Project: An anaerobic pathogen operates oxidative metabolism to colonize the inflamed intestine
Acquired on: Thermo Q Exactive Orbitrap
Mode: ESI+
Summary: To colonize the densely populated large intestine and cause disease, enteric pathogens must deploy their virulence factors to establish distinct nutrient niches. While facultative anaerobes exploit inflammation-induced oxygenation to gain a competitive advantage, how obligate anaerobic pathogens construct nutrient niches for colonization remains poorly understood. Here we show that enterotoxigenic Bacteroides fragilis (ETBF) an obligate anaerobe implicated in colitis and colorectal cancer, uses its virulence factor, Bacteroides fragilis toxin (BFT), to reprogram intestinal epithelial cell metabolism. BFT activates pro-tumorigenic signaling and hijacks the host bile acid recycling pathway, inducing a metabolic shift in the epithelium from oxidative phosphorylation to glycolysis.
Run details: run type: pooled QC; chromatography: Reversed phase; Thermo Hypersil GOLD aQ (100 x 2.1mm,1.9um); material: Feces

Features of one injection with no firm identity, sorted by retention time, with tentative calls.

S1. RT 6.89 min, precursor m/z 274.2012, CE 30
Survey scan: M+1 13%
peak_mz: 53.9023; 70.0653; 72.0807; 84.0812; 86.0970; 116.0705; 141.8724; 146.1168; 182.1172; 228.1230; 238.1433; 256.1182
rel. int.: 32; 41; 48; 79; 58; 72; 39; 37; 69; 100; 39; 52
ann: -; C4H8N+; C4H10N+; C5H10N+; C5H12N+; C5H10NO2+; -; C7H16NO2+; -; -; -; -
Call: Tentative composition C14H28NO4+. Confidence 0.70.

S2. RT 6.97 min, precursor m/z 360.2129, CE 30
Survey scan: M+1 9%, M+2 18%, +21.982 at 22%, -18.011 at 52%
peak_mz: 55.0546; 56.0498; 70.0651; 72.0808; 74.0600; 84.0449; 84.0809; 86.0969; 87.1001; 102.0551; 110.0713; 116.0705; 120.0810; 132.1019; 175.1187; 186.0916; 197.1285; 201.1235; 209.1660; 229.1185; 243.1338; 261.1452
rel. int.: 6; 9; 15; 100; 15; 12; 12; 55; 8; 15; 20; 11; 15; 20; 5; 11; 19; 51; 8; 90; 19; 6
ann: C4H7+; C3H6N+; C4H8N+; C4H10N+; C3H8NO+; C4H6NO+; C5H10N+; C5H12N+; -; C4H8NO2+; C5H8N3+; C5H10NO2+; C8H10N+; C6H14NO2+; -; C12H12NO+; C10H17N2O2+; C9H17N2O3+; C12H21N2O+; C10H17N2O4+; C11H19N2O4+; C11H21N2O5+ (C5H9NO lost)
Call: Ion C16H30N3O6+, likely [M+H]+ of C16H29N3O6; structure open. Confidence 0.95.
Candidates for C16H29N3O6 [M+H]+, with the chance of each: 7% Val-Glu-Ile, CCC(C)C(NC(=O)C(CCC(=O)O)NC(=O)C(N)C(C)C)C(=O)O; 3% Glu-Val-Ile, CCC(C)C(NC(=O)C(NC(=O)C(N)CCC(=O)O)C(C)C)C(=O)O; 90% other

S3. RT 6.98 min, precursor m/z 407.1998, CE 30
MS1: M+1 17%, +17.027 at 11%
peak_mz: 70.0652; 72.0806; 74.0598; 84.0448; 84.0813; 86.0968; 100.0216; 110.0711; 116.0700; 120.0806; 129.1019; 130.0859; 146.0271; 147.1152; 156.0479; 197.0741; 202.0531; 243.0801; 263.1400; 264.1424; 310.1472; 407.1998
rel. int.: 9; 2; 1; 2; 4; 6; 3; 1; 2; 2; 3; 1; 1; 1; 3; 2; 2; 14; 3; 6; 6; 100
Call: Ranked ion formulas (unconfirmed): C21H31N2O4S+ (score 0.58, explains 90%). The first would be C21H30N2O4S as [M+H]+. Assuming C21H31N2O4S+: fragment formulas: 310.1472 C16H24NO3S+, 264.1424 C15H22NOS+, 263.1400 C14H19N2O3+, 243.0801 C10H15N2O3S+, 202.0531 C8H12NO3S+, 197.0741 C9H13N2OS+, 156.0479 C7H10NOS+, 146.0271 C5H8NO2S+, 130.0859 C6H12NO2+, 129.1019 C6H13N2O+, 120.0806 C8H10N+, 116.0700 C5H10NO2+, 100.0216 C4H6NS+, 86.0968 C5H12N+, 84.0813 C5H10N+, 84.0448 C4H6NO+, 74.0598 C3H8NO+, 72.0806 C4H10N+, 70.0652 C4H8N+.

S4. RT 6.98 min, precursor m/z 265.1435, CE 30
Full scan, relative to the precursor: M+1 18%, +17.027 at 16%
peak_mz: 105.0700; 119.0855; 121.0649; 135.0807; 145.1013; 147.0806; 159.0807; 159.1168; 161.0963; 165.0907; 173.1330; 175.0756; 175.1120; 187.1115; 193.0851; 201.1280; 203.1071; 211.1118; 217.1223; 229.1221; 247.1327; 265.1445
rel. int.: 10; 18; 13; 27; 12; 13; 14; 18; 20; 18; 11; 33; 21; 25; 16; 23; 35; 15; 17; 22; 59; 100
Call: Neutral losses: H2O to 247.1327, 2 H2O to 229.1221, CH2O2 + H2O to 201.1280, C6H10O4 to 119.0855. Fragments with one fitting formula: 173.1330 C13H17+, 159.1168 C12H15+, 145.1013 C11H13+, 135.0807 C9H11O+, 121.0649 C8H9O+, 119.0855 C9H11+, 105.0700 C8H9+.

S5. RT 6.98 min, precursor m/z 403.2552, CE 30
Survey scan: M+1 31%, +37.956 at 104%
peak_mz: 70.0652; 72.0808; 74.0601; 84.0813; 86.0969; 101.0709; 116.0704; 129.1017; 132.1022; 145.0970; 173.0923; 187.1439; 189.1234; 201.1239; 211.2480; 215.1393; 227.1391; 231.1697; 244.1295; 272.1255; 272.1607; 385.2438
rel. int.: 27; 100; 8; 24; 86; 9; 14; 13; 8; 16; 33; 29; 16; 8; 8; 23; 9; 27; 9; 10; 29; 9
ann: C4H8N+; C4H10N+; C3H8NO+; C5H10N+; C5H12N+; C4H9N2O+; C5H10NO2+; C6H13N2O+; C6H14NO2+; C6H13N2O2+; C7H13N2O3+; C9H19N2O2+; C8H17N2O3+; C9H17N2O3+; -; C10H19N2O3+; C11H19N2O3+; C11H23N2O3+; C10H18N3O4+; C13H20O6+•; C12H22N3O4+; C18H33N4O5+ (H2O lost)
Call: Ion C18H35N4O6+, likely [M+H]+ of C18H34N4O6; structure open. Confidence 0.85.

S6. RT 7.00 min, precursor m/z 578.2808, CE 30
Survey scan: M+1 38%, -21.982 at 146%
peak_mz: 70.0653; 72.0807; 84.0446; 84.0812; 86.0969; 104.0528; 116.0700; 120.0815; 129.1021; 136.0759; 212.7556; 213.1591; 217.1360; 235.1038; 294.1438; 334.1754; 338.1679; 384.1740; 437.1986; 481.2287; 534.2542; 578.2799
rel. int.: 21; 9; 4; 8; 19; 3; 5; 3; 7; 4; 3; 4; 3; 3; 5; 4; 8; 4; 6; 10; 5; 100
ann: C4H8N+; C4H10N+; C4H6NO+; C5H10N+; C5H12N+; -; C5H10NO2+; C8H10N+; C6H13N2O+; C8H10NO+; -; C11H21N2O2+; -; C7H15N4O5+; -; -; -; -; -; -; C23H37N5NaO8+ (C2H4O lost); C25H41N5NaO9+ (precursor)
Call: Ion C25H41N5NaO9+, likely [M+Na]+ of C25H41N5O9; structure open. A better scan would help confirm this. Confidence 0.84.

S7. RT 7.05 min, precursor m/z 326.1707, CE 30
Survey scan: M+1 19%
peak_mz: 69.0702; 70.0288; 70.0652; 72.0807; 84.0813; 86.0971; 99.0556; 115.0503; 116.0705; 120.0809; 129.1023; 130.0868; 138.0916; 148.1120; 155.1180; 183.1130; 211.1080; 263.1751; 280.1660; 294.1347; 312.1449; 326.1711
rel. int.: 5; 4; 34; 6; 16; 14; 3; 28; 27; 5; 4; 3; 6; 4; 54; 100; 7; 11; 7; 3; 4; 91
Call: Ranked ion formulas (unconfirmed): C15H24N3O5+ (score 0.77, explains 92%). The first would be C15H23N3O5 as [M+H]+. Assuming C15H24N3O5+: fragments: 280.1660 C14H22N3O3+, 211.1080 C10H15N2O3+, 183.1130 C9H15N2O2+, 155.1180 C8H15N2O+, 138.0916 C8H12NO+, 129.1023 C6H13N2O+, 120.0809 C8H10N+, 116.0705 C5H10NO2+, 115.0503 C4H7N2O2+, 86.0971 C5H12N+, 84.0813 C5H10N+, 72.0807 C4H10N+, 70.0652 C4H8N+, 70.0288 C3H4NO+, 69.0702 C5H9+.

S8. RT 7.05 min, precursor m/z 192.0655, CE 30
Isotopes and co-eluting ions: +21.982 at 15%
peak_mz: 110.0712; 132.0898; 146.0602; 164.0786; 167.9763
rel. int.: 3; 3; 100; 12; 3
ann: -; -; C9H8NO+ (CH2O2 lost); -; -
Call: Ion C10H10NO3+, likely [M+H]+ of C10H9NO3; structure open. Confidence 0.82.
Candidates for C10H9NO3 [M+H]+, with the chance of each: 10% 5-hydroxyindole-3-acetic acid, O=C(O)Cc1c[nH]c2ccc(O)cc12; 90% other

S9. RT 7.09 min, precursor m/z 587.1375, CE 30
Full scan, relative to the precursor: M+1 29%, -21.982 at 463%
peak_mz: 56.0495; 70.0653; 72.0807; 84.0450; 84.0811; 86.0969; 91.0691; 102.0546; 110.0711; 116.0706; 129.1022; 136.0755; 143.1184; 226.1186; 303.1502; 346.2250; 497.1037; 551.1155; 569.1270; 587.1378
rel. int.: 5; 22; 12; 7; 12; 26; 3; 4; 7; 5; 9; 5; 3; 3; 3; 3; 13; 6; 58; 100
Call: Neutral losses: H2O to 569.1270, 2 H2O to 551.1155. Fragments with one fitting formula: 143.1184 C7H15N2O+, 136.0755 C8H10NO+, 129.1022 C6H13N2O+, 116.0706 C5H10NO2+, 110.0711 C5H8N3+, 102.0546 C4H8NO2+, 86.0969 C5H12N+, 84.0811 C5H10N+, 72.0807 C4H10N+, 70.0653 C4H8N+, 56.0495 C3H6N+. Often a marker: 86.0969 (leucine or isoleucine immonium), 84.0811 (lysine or pipecolate immonium), 70.0653 (proline immonium); isomers are possible.

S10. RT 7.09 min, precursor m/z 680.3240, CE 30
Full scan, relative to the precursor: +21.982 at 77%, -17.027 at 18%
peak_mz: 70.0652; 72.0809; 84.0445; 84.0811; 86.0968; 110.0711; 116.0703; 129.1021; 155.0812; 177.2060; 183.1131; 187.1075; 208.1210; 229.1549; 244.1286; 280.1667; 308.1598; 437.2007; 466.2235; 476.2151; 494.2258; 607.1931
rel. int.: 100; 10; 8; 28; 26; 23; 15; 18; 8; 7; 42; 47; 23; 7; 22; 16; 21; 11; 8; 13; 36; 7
ann: C4H8N+; C4H10N+; C4H6NO+; C5H10N+; C5H12N+; C5H8N3+; C5H10NO2+; C6H13N2O+; C7H11N2O2+; -; C9H15N2O2+; C8H15N2O3+; C11H16N2O2+•; C11H21N2O3+; C10H18N3O4+; C14H22N3O3+; -; -; -; C22H30N5O7+; C22H32N5O8+; -
Call: Ion C30H46N7O11+, likely [M+H]+ of C30H45N7O11; structure open. Confidence 0.79.

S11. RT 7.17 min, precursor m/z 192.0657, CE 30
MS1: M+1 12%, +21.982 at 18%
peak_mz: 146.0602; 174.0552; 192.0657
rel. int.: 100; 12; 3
ann: C9H8NO+ (CH2O2 lost); C10H8NO2+ (H2O lost); C10H10NO3+ (precursor)
Call: Tentatively (2-oxo-2,3-dihydro-1H-indol-3-yl)acetic acid, O=C(O)CC1C(O)=Nc2ccccc21 (C10H9NO3, [M+H]+). Likely class: Indoles and derivatives. Confidence 0.52.
Candidates for C10H9NO3 [M+H]+, with the chance of each: 52% (2-oxo-2,3-dihydro-1H-indol-3-yl)acetic acid, O=C(O)CC1C(O)=Nc2ccccc21; 3% 5-hydroxyindole-3-acetic acid, O=C(O)Cc1c[nH]c2ccc(O)cc12; 45% other

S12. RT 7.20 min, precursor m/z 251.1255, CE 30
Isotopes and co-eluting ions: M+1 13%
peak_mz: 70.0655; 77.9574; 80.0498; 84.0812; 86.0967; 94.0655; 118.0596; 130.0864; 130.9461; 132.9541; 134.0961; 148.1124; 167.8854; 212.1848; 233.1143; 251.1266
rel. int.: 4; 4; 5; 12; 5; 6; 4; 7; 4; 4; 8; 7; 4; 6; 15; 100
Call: Neutral losses: H2O to 233.1143. Fragments with one fitting formula: 148.1124 C10H14N+, 134.0961 C9H12N+, 130.0864 C6H12NO2+, 94.0655 C6H8N+, 86.0967 C5H12N+, 84.0812 C5H10N+, 80.0498 C5H6N+, 70.0655 C4H8N+. Often a marker: 86.0967 (leucine or isoleucine immonium), 84.0812 (lysine or pipecolate immonium), 70.0655 (proline immonium); isomers are possible.

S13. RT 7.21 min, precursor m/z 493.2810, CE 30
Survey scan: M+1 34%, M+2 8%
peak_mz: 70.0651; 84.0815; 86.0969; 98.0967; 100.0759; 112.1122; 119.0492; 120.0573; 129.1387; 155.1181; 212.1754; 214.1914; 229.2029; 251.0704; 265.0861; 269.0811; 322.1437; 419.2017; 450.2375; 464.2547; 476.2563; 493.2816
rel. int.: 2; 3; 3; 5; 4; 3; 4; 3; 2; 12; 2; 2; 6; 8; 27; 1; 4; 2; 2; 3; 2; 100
ann: C4H8N+; C5H10N+; C5H12N+; C6H12N+; C5H10NO+; C7H14N+; C8H7O+; C8H8O+•; C7H17N2+; C8H15N2O+; C11H22N3O+; C11H24N3O+; C11H25N4O+; C16H11O3+; C17H13O3+; C16H13O4+; C20H20NO3+; -; -; C27H34N3O4+ (CH3N lost); C28H34N3O4+ (NH3 lost); C28H37N4O4+ (precursor)
Call: Tentatively O=C1C2c3cc(ccc3OC2c2ccc(O)cc2)C2CC(O)=NCCCN1CCCCNCCCN2 or a related isomer (C28H36N4O4, [M+H]+). Likely class: 2-arylbenzofuran flavonoids. Confidence 0.52.
Candidates for C28H36N4O4 [M+H]+, with the chance of each: 35% O=C1C2c3cc(ccc3OC2c2ccc(O)cc2)C2CC(O)=NCCCN1CCCCNCCCN2; 12% O=C1CC2NCCCNCCCCN(CCCN1)C(=O)C=Cc1ccc(O)c(c1)Oc1ccc2cc1; 11% O=C1CC2NCCCNCCCCN(CCCN1)C(=O)C1c3c(cccc32)OC1c1ccc(O)cc1; 6% O=C1CC2NCCCCNCCCN(CCCN1)C(=O)C1c3cc2ccc3OC1c1ccc(O)cc1; 36% other

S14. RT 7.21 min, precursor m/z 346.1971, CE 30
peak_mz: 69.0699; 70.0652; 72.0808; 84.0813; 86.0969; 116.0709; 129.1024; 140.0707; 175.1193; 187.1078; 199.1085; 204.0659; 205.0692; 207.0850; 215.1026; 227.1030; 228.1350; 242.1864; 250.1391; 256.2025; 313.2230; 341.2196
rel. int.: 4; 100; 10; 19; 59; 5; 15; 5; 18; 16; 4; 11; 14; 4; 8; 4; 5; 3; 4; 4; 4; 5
ann: -; C4H8N+; C4H10N+; C5H10N+; C5H12N+; C5H10NO2+; C6H13N2O+; C7H10NO2+; -; C8H15N2O3+; C9H15N2O3+; -; -; -; C9H15N2O4+; C10H15N2O4+; C10H18N3O3+; -; C9H20N3O5+ (C6H8O lost); -; -; -
Call: Ion C15H28N3O6+, likely [M+H]+ of C15H27N3O6; structure open. A better scan would help confirm this. Confidence 0.74. The spectrum may be mixed.
Candidates for C15H27N3O6 [M+H]+, with the chance of each: 6% Val-Asp-Ile, CCC(C)C(NC(=O)C(CC(=O)O)NC(=O)C(N)C(C)C)C(=O)O; 4% CCC(C)C(NC(=O)C(NC(=O)C1CCCN1)C(O)CO)C(=O)O (in silico); 4% Asp-Val-Ile, CCC(C)C(NC(=O)C(NC(=O)C(N)CC(=O)O)C(C)C)C(=O)O; 3% Val-Asp-Leu, CC(C)CC(NC(=O)C(CC(=O)O)NC(=O)C(N)C(C)C)C(=O)O; 83% other

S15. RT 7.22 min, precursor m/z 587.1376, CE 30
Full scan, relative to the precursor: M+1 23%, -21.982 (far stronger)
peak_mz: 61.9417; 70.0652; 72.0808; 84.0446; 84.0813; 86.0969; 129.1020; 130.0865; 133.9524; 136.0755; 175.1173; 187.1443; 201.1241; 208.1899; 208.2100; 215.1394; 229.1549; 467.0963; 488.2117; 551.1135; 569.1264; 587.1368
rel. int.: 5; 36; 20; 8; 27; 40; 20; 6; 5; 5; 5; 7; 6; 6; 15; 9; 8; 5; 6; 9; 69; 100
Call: Neutral losses: H2O to 569.1264. Fragments with one fitting formula: 136.0755 C8H10NO+, 130.0865 C6H12NO2+, 129.1020 C6H13N2O+, 86.0969 C5H12N+, 84.0813 C5H10N+, 84.0446 C4H6NO+, 72.0808 C4H10N+, 70.0652 C4H8N+. Often a marker: 86.0969 (leucine or isoleucine immonium), 84.0813 (lysine or pipecolate immonium), 70.0652 (proline immonium); isomers are possible.

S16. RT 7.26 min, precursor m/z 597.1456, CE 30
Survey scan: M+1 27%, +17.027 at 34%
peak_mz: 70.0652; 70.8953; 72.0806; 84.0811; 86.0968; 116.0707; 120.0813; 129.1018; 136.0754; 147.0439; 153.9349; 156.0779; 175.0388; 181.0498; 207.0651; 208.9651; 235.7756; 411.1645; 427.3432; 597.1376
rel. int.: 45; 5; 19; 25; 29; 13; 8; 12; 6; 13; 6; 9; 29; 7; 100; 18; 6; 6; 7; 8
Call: Fragments with one fitting formula: 136.0754 C8H10NO+, 120.0813 C8H10N+, 116.0707 C5H10NO2+, 86.0968 C5H12N+, 84.0811 C5H10N+, 72.0806 C4H10N+, 70.0652 C4H8N+. Often a marker: 86.0968 (leucine or isoleucine immonium), 84.0811 (lysine or pipecolate immonium), 70.0652 (proline immonium); isomers are possible.

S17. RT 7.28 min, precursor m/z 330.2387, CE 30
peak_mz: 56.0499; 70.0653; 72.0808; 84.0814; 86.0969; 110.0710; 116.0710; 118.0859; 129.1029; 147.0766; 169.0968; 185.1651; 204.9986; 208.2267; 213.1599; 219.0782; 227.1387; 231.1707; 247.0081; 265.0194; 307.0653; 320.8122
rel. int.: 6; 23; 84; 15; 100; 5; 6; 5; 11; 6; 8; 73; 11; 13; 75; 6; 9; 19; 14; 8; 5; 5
ann: C3H6N+; C4H8N+; C4H10N+; C5H10N+; C5H12N+; C5H8N3+; C5H10NO2+; C5H12NO2+; C6H13N2O+; C5H11N2O3+; C8H13N2O2+; C10H21N2O+; -; -; C11H21N2O2+; -; C11H19N2O3+; C11H23N2O3+ (C5H9NO lost); -; -; -; -
Call: Ion C16H32N3O4+, likely [M+H]+ of C16H31N3O4; structure open. Confidence 0.96.
Candidates for C16H31N3O4 [M+H]+, with the chance of each: 11% Leu-Val-Val, CC(C)CC(N)C(=O)NC(C(=O)NC(C(=O)O)C(C)C)C(C)C; 5% Ile-Val-Val, CCC(C)C(N)C(=O)NC(C(=O)NC(C(=O)O)C(C)C)C(C)C; 5% Val-Ile-Val, CCC(C)C(NC(=O)C(N)C(C)C)C(=O)NC(C(=O)O)C(C)C; 3% Val-Leu-Val, CC(C)CC(NC(=O)C(N)C(C)C)C(=O)NC(C(=O)O)C(C)C; 76% other

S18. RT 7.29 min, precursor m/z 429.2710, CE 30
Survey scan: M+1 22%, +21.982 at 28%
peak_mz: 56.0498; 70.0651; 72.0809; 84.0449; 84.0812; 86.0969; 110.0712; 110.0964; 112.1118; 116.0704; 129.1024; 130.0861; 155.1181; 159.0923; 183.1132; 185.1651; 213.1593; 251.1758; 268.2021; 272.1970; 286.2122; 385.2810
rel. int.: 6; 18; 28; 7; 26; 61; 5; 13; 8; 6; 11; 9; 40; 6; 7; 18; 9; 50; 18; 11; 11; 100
ann: C3H6N+; C4H8N+; C4H10N+; C4H6NO+; C5H10N+; C5H12N+; C5H8N3+; C7H12N+; C7H14N+; C5H10NO2+; C6H13N2O+; C6H12NO2+; C8H15N2O+; C10H11N2+; C9H15N2O2+; C10H21N2O+; C11H21N2O2+; C14H23N2O2+; C14H26N3O2+; C13H26N3O3+; C14H28N3O3+; C19H37N4O4+ (CO2 lost)
Call: Ion C20H37N4O6+, likely [M+H]+ of C20H36N4O6; structure open. Confidence 0.78.

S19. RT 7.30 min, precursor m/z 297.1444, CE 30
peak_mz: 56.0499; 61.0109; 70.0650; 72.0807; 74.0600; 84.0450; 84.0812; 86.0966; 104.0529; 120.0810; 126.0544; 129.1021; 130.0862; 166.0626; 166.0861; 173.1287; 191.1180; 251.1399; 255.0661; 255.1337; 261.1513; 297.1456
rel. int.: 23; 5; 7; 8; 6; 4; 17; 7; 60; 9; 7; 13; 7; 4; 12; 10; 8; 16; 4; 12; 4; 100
ann: C3H6N+; -; C4H8N+; C4H10N+; C3H8NO+; C4H6NO+; C5H10N+; C5H12N+; -; C8H10N+; C6H8NO2+; C6H13N2O+; C6H12NO2+; -; C9H12NO2+; C8H17N2O2+; C11H15N2O+; C13H19N2O3+ (CH2O2 lost); -; C12H19N2O4+ (C2H2O lost); -; C14H21N2O5+ (precursor)
Call: Tentative composition C14H21N2O5+. The call may need more than this one scan. Confidence 0.84. The spectrum may be mixed.
Candidates for C14H20N2O5 [M+H]+, with the chance of each: 8% CC(=O)NC(CCCCn1cc(O)c(=O)cc1C)C(=O)O (in silico); 3% CC(=O)NC(CCCCn1ccc(=O)c(O)c1C)C(=O)O (in silico); 3% CC(=O)NC(CCCCNCC(=O)c1ccco1)C(=O)O (in silico); 86% other

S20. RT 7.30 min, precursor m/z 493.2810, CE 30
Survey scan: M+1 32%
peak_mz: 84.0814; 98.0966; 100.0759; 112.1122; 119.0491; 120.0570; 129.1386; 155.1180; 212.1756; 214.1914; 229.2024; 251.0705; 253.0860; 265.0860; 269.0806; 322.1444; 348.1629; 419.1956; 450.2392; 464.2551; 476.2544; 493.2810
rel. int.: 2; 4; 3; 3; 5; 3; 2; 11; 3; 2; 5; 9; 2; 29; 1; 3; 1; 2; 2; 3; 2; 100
ann: C5H10N+; C6H12N+; C5H10NO+; C7H14N+; C8H7O+; C8H8O+•; C7H17N2+; C8H15N2O+; C11H22N3O+; C11H24N3O+; C11H25N4O+; C16H11O3+; C16H13O3+; C17H13O3+; C16H13O4+; C20H20NO3+; -; -; C26H32N3O4+ (C2H5N lost); C27H34N3O4+ (CH3N lost); C28H34N3O4+ (NH3 lost); C28H37N4O4+ (precursor)
Call: Tentatively O=C1C2c3cc(ccc3OC2c2ccc(O)cc2)C2CC(O)=NCCCN1CCCCNCCCN2 or a related isomer (C28H36N4O4, [M+H]+). Confidence 0.52.
Candidates for C28H36N4O4 [M+H]+, with the chance of each: 35% O=C1C2c3cc(ccc3OC2c2ccc(O)cc2)C2CC(O)=NCCCN1CCCCNCCCN2; 12% O=C1CC2NCCCNCCCCN(CCCN1)C(=O)C=Cc1ccc(O)c(c1)Oc1ccc2cc1; 11% O=C1CC2NCCCNCCCCN(CCCN1)C(=O)C1c3c(cccc32)OC1c1ccc(O)cc1; 6% O=C1CC2NCCCCNCCCN(CCCN1)C(=O)C1c3cc2ccc3OC1c1ccc(O)cc1; 36% other

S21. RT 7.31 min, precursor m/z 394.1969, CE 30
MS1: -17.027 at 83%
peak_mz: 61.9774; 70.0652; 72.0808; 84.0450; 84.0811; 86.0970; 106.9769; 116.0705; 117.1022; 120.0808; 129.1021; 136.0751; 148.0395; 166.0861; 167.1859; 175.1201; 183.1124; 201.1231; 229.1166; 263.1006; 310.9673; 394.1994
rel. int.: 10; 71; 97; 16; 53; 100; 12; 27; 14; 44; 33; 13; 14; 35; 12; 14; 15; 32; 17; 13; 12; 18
ann: -; C4H8N+; C4H10N+; C4H6NO+; C5H10N+; C5H12N+; -; C5H10NO2+; C5H13N2O+; C8H10N+; C6H13N2O+; C8H10NO+; C8H6NO2+; C9H12NO2+; -; -; C9H15N2O2+; C9H17N2O3+; -; -; -; C19H28N3O6+ (precursor)
Call: Tentatively Asp-Leu-Phe, CC(C)CC(NC(=O)C(N)CC(=O)O)C(=O)NC(Cc1ccccc1)C(=O)O or a related isomer (C19H27N3O6, [M+H]+). Confidence 0.52.
Candidates for C19H27N3O6 [M+H]+, with the chance of each: 9% Leu-Asp-Phe, CC(C)CC(N)C(=O)NC(CC(=O)O)C(=O)NC(Cc1ccccc1)C(=O)O; 5% Asp-Leu-Phe, CC(C)CC(NC(=O)C(N)CC(=O)O)C(=O)NC(Cc1ccccc1)C(=O)O; 86% other

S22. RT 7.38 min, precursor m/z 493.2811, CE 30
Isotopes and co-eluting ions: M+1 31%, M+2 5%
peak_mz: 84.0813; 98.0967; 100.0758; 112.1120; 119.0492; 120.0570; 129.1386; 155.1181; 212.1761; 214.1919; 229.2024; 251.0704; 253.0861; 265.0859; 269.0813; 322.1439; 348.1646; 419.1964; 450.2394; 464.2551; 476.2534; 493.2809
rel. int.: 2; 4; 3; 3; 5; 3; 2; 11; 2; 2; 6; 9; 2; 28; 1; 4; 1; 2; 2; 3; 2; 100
ann: C5H10N+; C6H12N+; C5H10NO+; C7H14N+; C8H7O+; C8H8O+•; C7H17N2+; C8H15N2O+; C11H22N3O+; C11H24N3O+; C11H25N4O+; C16H11O3+; C16H13O3+; C17H13O3+; C16H13O4+; C20H20NO3+; -; C25H27N2O4+ (C3H10N2 lost); C26H32N3O4+ (C2H5N lost); C27H34N3O4+ (CH3N lost); C28H34N3O4+ (NH3 lost); C28H37N4O4+ (precursor)
Call: Tentatively O=C1C2c3cc(ccc3OC2c2ccc(O)cc2)C2CC(O)=NCCCN1CCCCNCCCN2 or a related isomer (C28H36N4O4, [M+H]+). Likely class: 2-arylbenzofuran flavonoids. Confidence 0.52.
Candidates for C28H36N4O4 [M+H]+, with the chance of each: 35% O=C1C2c3cc(ccc3OC2c2ccc(O)cc2)C2CC(O)=NCCCN1CCCCNCCCN2; 12% O=C1CC2NCCCNCCCCN(CCCN1)C(=O)C=Cc1ccc(O)c(c1)Oc1ccc2cc1; 11% O=C1CC2NCCCNCCCCN(CCCN1)C(=O)C1c3c(cccc32)OC1c1ccc(O)cc1; 6% O=C1CC2NCCCCNCCCN(CCCN1)C(=O)C1c3cc2ccc3OC1c1ccc(O)cc1; 36% other
